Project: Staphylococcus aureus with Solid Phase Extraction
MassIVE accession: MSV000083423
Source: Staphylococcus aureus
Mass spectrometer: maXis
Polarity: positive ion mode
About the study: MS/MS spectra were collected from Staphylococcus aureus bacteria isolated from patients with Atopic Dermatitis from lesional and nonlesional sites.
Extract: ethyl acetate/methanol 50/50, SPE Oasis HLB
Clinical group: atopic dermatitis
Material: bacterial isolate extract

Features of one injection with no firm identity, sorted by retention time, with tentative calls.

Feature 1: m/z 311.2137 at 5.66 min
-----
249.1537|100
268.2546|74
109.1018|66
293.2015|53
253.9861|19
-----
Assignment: Losses from the precursor: H2O to 293.2015. Fragments with one fitting formula: 109.1018 C8H13+.

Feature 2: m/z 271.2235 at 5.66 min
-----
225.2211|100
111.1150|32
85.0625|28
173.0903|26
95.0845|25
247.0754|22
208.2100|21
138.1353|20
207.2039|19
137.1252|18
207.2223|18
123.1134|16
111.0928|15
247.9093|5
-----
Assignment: Fragments with one fitting formula: 111.1150 C8H15+, 111.0928 C6H11N2+. Candidate ion formulas, none certain: C16H31O3+, score 0.34.

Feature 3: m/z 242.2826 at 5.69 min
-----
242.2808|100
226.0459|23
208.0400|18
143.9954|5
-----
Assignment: Ion formula probably C16H36N+.

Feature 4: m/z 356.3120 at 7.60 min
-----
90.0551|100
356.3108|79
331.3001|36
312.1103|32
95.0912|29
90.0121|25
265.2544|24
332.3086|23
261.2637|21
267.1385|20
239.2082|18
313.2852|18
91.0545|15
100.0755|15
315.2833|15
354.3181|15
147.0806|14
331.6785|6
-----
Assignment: The ion is C21H42NO3+. This scan alone may not settle the call.
